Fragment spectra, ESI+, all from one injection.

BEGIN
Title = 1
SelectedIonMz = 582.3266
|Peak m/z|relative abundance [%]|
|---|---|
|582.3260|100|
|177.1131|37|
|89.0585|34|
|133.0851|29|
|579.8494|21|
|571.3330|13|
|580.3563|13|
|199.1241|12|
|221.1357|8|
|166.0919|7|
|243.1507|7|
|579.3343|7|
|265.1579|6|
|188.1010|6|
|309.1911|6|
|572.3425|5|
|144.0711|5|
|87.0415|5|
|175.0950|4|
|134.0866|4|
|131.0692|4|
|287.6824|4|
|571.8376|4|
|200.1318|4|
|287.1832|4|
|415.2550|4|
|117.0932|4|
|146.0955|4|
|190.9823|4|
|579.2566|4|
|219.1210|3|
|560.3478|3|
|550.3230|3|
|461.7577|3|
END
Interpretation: Low-mass fragments fit 146.0955 C10H12N+, 89.0585 C4H9O2+. Often a marker: 89.0585 (polyethylene glycol unit); isomers are possible. Formula: undetermined. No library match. Eluted at 3.6 min.

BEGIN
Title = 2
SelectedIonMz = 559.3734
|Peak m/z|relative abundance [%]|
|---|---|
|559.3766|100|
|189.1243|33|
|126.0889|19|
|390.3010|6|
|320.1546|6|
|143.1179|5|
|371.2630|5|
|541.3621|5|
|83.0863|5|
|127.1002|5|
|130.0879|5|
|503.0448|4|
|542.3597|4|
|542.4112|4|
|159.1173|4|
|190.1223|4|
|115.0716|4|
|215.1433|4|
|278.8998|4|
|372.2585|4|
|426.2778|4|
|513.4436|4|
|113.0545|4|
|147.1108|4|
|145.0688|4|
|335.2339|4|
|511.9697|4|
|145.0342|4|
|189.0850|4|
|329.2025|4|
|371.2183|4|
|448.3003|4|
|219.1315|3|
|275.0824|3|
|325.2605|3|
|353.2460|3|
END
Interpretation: Losses from the precursor: H2O to 541.3621. Low-mass fragments fit 159.1173 C12H15+, 143.1179 C7H15N2O+, 83.0863 C6H11+. Formula: undetermined. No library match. Eluted at 4.5 min.

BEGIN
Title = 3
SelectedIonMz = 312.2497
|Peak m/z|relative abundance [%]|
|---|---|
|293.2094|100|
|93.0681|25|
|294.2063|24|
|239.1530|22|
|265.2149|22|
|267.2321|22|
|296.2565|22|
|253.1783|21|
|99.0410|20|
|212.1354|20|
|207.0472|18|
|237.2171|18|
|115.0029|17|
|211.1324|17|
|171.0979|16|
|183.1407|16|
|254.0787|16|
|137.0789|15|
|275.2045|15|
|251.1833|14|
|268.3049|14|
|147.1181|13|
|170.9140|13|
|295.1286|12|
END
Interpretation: Losses from the precursor: C2H5NO2 to 237.2171. Formula: undetermined. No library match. Eluted at 5.6 min.

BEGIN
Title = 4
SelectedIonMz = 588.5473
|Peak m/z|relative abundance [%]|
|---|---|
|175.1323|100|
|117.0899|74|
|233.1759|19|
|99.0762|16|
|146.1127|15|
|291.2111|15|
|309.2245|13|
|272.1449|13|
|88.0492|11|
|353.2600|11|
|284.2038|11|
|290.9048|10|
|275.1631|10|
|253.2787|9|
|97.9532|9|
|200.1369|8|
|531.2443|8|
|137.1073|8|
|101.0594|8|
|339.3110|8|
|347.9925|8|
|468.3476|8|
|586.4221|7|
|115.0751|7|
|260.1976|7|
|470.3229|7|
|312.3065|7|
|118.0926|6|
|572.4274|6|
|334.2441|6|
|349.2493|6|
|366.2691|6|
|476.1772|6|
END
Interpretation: Low-mass fragments fit 137.1073 C8H13N2+. Tentative formulas, best first: C35H75NO3P+ 0.08. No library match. Eluted at 9.1 min.

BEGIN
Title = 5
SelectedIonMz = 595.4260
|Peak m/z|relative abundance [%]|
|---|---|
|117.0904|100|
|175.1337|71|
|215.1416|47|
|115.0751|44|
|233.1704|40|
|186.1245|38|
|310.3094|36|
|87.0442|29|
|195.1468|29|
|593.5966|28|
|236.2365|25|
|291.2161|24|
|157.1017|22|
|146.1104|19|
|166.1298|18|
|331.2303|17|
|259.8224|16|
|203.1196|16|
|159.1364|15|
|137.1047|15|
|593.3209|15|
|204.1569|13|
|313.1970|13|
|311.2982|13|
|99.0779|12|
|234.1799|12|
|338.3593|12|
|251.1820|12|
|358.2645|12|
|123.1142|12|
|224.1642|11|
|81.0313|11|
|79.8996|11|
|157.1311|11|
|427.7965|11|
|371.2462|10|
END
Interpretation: Low-mass fragments fit 157.1017 C12H13+, 87.0442 C4H7O2+. Formula: undetermined. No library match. Eluted at 9.2 min.

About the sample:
Organism: Homo sapiens
MS platform: maXis
Preparation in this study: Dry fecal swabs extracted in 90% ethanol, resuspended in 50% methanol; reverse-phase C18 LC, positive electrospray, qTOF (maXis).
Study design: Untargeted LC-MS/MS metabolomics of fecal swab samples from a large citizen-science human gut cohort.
Sample metadata: extract: 90% ethanol, resuspended in 50% methanol; material: feces; clinical group: healthy
Dataset: AmericanGut3K dataset
